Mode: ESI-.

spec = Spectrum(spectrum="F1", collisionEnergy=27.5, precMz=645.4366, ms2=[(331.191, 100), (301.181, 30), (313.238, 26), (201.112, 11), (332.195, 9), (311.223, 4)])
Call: Best ion formula, uncertain: C38H61O8-.

spec = Spectrum(spectrum="F2", collisionEnergy=27.5, precMz=619.1668, ms2=[(285.040, 100, "C15H9O6-"), (283.025, 76), (431.098, 61), (619.167, 45, "C29H31O15- precursor"), (255.030, 35), (430.090, 22), (284.030, 9), (286.044, 8), (432.101, 8), (96.959, 7), (227.034, 5), (473.107, 4)])
Call: [M-H]- of C29H32O15; a weak lead is CC(=O)OC1C(Oc2c(-c3ccc(O)cc3)oc3cc(OC4OC(C)C(O)C(O)C4O)cc(O)c3c2=O)OC(C)C(O)C1O or something close to it. (p = 0.53).
Possible structures for C29H32O15 [M-H]- (probability): CC(=O)OC1C(Oc2c(-c3ccc(O)cc3)oc3cc(OC4OC(C)C(O)C(O)C4O)cc(O)c3c2=O)OC(C)C(O)C1O (0.08) | CC(=O)OC1C(O)C(C)OC(Oc2c(-c3ccc(O)cc3)oc3cc(OC4OC(C)C(O)C(O)C4O)cc(O)c3c2=O)C1O (0.05) | CC(=O)OC1C(C)OC(Oc2c(-c3ccc(O)cc3)oc3cc(OC4OC(C)C(O)C(O)C4O)cc(O)c3c2=O)C(O)C1O (0.04) | none of these (0.83)

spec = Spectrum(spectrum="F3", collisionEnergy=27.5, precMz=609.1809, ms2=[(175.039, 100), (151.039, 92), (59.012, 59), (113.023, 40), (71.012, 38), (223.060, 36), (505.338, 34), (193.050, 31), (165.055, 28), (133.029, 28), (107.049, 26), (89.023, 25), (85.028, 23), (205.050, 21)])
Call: Unassigned.

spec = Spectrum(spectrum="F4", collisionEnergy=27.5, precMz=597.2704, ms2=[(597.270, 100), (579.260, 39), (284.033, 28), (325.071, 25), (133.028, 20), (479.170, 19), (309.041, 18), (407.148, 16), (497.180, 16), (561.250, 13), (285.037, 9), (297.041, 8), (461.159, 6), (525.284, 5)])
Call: Candidate ion formulas, none certain: C27H42N4O9P- 0.12. Neutral losses: 2 H2O to 561.250.

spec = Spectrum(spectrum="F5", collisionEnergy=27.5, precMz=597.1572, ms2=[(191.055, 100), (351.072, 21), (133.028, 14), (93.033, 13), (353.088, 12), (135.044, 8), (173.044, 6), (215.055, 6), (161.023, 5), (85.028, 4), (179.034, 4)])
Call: Unknown.

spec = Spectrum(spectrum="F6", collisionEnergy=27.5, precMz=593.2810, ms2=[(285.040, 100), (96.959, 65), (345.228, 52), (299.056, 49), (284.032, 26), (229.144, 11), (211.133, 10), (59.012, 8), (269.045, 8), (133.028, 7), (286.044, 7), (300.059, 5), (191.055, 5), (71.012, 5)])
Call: Ion C27H45O14-, likely [M-H]- of C27H46O14; structure open.

spec = Spectrum(spectrum="F7", collisionEnergy=27.5, precMz=593.1513, ms2=[(269.045, 100, "C15H9O5-"), (284.033, 9), (270.049, 8), (593.151, 7, "C27H29O15- precursor"), (255.030, 6)])
Call: [M-H]- of C27H30O15; a weak lead is Apigenin 7-allosyl-(1->2)-glucoside, O=c1cc(-c2ccc(O)cc2)oc2cc(OC3OC(CO)C(O)C(O)C3OC3OC(CO)C(O)C(O)C3O)cc(O)c12 or something close to it. (p = 0.52).
Possible structures for C27H30O15 [M-H]- (probability): Apigenin 7-allosyl-(1->2)-glucoside, O=c1cc(-c2ccc(O)cc2)oc2cc(OC3OC(CO)C(O)C(O)C3OC3OC(CO)C(O)C(O)C3O)cc(O)c12 (0.10) | none of these (0.90)

spec = Spectrum(spectrum="F8", collisionEnergy=27.5, precMz=593.1507, ms2=[(285.040, 100, "C15H9O6-"), (593.151, 47, "C27H29O15- precursor"), (284.032, 14, "C15H8O6-•"), (286.044, 9), (133.028, 4)])
Call: [M-H]- of C27H30O15; a weak lead is Veronicastroside, CC1OC(OC2C(Oc3cc(O)c4c(=O)cc(-c5ccc(O)c(O)c5)oc4c3)OC(CO)C(O)C2O)C(O)C(O)C1O or something close to it. (p = 0.59).
Possible structures for C27H30O15 [M-H]- (probability): Veronicastroside, CC1OC(OC2C(Oc3cc(O)c4c(=O)cc(-c5ccc(O)c(O)c5)oc4c3)OC(CO)C(O)C2O)C(O)C(O)C1O (0.59) | none of these (0.41)

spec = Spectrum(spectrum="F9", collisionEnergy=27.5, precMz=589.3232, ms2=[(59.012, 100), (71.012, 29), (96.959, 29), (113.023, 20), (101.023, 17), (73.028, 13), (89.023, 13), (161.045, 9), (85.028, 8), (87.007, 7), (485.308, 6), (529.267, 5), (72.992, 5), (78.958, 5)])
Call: Best ion formula, uncertain: C29H49O12-. The call may need more than this one scan.

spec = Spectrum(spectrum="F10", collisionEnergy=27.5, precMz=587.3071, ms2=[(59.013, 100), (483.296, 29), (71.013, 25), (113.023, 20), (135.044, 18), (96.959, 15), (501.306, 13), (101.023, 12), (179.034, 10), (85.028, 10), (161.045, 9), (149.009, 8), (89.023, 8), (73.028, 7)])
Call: Best ion formula, uncertain: C29H47O12-. The call may need more than this one scan.

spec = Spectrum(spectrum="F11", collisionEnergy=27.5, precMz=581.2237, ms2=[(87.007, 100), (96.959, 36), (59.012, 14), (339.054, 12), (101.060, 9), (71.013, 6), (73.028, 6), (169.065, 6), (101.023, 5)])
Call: Best ion formula, uncertain: C28H37O13-. The call may need more than this one scan.

spec = Spectrum(spectrum="F12", collisionEnergy=27.5, precMz=580.3615, ms2=[(281.248, 100, "C18H33O2-"), (506.325, 29), (59.012, 16), (96.959, 12), (78.958, 11), (282.252, 9), (61.987, 6)])
Call: A weak lead: LPC 18:1, C26H52NO7P, [M+CH3COO]-. The call may need more than this one scan. (p = 0.64).

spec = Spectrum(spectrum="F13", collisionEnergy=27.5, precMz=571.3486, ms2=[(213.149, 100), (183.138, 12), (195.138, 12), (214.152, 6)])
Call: Ion C30H51O10-, likely [M-H]- of C30H52O10; structure open.

spec = Spectrum(spectrum="F14", collisionEnergy=27.5, precMz=563.1407, ms2=[(283.025, 100), (285.040, 83, "C15H9O6-"), (431.098, 67), (255.030, 49), (563.141, 20, "C26H27O14- precursor"), (430.090, 20, "C21H18O10-•"), (284.030, 11), (432.101, 7), (286.044, 7), (227.034, 5), (96.959, 5)])
Call: [M-H]- of C26H28O14; a weak lead is CC1OC(Oc2c(-c3ccc(O)cc3)oc3cc(OC4OCC(O)C(O)C4O)cc(O)c3c2=O)C(O)C(O)C1O or something close to it. (p = 0.52).
Possible structures for C26H28O14 [M-H]- (probability): Kaenpferol 3-xyloside 7-rhamnoside, CC1OC(Oc2cc(O)c3c(=O)c(OC4OCC(O)C(O)C4O)c(-c4ccc(O)cc4)oc3c2)C(O)C(O)C1O (0.20) | Kaempferol 3-arabinofuranoside-7-rhamnoside, CC1OC(Oc2cc(O)c3c(=O)c(OC4OC(CO)C(O)C4O)c(-c4ccc(O)cc4)oc3c2)C(O)C(O)C1O (0.17) | kaempferol 3-O-apiofuranosyl-7-O-rhamnopyranoside, CC1OC(Oc2cc(O)c3c(=O)c(OC4OCC(O)(CO)C4O)c(-c4ccc(O)cc4)oc3c2)C(O)C(O)C1O (0.07) | CC1OC(Oc2c(-c3ccc(O)cc3)oc3cc(OC4OCC(O)C(O)C4O)cc(O)c3c2=O)C(O)C(O)C1O (0.06) | CC(O)C1OC(Oc2cc(O)c3c(=O)c(OC4OC(CO)C(O)C4O)c(-c4ccc(O)cc4)oc3c2)C(O)C1O (0.03) | none of these (0.47)

spec = Spectrum(spectrum="F15", collisionEnergy=27.5, precMz=554.3013, ms2=[(279.233, 100, "C18H31O2-"), (504.309, 30), (280.236, 8), (78.958, 7), (505.312, 5)])
Call: Probably LPC 18:2, C26H50NO7P, as [M+Cl]-. (p = 0.71).

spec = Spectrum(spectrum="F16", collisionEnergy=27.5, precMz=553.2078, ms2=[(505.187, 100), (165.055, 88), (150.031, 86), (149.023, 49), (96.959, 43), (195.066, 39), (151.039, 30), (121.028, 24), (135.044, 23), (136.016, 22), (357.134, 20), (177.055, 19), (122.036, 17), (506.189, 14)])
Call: Fragments with one fitting formula: 150.031 C6H4N3O2-, 122.036 C5H4N3O-.

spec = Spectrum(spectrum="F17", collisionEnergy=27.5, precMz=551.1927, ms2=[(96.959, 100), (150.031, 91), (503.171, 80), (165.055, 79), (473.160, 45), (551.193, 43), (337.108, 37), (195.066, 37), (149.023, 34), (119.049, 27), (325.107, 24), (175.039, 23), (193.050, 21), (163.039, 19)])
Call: Fragments with one fitting formula: 150.031 C6H4N3O2-.

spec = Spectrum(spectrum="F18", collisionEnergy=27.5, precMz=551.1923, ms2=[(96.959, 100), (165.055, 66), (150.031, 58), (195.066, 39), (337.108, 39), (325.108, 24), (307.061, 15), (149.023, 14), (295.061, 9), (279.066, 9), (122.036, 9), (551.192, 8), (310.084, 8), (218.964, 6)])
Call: Fragments with one fitting formula: 150.031 C6H4N3O2-, 122.036 C5H4N3O-.

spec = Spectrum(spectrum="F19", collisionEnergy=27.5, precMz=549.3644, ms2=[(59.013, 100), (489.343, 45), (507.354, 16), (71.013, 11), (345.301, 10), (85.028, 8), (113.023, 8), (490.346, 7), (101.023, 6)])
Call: Best ion formula, uncertain: C28H53O10-. The call may need more than this one scan.

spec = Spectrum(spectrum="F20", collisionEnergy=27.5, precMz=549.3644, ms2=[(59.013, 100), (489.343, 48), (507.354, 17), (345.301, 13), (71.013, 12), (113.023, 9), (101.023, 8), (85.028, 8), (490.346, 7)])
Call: Best ion formula, uncertain: C28H53O10-. The call may need more than this one scan.

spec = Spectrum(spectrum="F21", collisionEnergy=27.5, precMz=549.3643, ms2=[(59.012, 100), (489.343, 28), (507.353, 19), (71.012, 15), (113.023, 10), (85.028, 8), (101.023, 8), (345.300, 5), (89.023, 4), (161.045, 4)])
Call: Best ion formula, uncertain: C28H53O10-. The call may need more than this one scan.

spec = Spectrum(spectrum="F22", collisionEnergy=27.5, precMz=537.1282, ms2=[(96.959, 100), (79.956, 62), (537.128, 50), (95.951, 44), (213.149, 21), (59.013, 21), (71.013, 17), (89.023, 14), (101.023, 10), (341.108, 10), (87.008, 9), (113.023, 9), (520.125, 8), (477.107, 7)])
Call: Ion C21H29O14S-, likely [M-H]- of C21H30O14S; structure open.

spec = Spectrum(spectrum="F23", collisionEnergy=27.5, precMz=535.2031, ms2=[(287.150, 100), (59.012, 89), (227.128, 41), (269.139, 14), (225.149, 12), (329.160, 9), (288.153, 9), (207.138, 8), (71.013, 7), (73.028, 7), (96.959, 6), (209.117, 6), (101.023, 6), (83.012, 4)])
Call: Ion C23H35O14-, likely [M-H]- of C23H36O14; structure open.

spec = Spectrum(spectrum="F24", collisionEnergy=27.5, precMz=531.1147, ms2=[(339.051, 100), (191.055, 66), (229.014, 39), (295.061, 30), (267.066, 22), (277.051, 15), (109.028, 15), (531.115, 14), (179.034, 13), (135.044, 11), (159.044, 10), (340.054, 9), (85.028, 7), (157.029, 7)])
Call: Unassigned.

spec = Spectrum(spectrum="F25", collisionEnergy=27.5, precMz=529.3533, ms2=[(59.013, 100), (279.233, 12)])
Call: Ion C32H49O6-, likely [M-H]- of C32H50O6; structure open.

spec = Spectrum(spectrum="F26", collisionEnergy=27.5, precMz=527.1345, ms2=[(527.135, 100, "C30H23O9- precursor"), (455.114, 13, "C27H19O7- (loss of C3H4O2)"), (411.088, 8, "C25H15O6-"), (509.124, 8, "C30H21O8- (loss of H2O)"), (465.098, 5, "C28H17O7- (loss of C2H6O2)"), (421.071, 5), (466.104, 5), (483.106, 4), (397.072, 4, "C24H13O6-"), (441.096, 3), (422.078, 3), (426.071, 3), (485.125, 2, "C28H21O8- (loss of C2H2O)"), (407.055, 2)])
Call: Ion C30H23O9-, likely [M-H]- of C30H24O9; structure open. (p = 0.84).
Possible structures for C30H24O9 [M-H]- (probability): Chrysoaphin-sl-1, CC1OC(C)C2OC3=CC(=O)c4c(O)c5c6c7c8c9c(c(O)c1c2c9c3c47)C(=O)CC8(O)OC6C(C)OC5C (0.32) | none of these (0.68)

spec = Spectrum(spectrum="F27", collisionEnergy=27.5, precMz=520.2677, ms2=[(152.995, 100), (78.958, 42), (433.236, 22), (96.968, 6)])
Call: Best ion formula, uncertain: C24H43NO9P-. The call may need more than this one scan.

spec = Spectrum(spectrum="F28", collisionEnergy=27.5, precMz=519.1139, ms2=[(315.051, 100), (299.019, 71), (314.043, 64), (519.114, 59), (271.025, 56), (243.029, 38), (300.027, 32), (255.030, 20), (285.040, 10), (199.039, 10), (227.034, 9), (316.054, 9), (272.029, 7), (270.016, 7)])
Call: Composition C24H23O13-; not identified further.

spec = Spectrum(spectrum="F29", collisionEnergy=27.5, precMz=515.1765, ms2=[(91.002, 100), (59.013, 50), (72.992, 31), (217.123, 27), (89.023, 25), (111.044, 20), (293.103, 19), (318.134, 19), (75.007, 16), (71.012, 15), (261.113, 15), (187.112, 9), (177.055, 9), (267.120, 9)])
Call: Composition C23H31O13-; not identified further.

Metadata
Organism listed for the study: Taraxacum mongolicum
Acquired on: Q Exactive
Data set: Reference metabolome of Taraxacum mongolicum, several tissues, redundant spectra removed
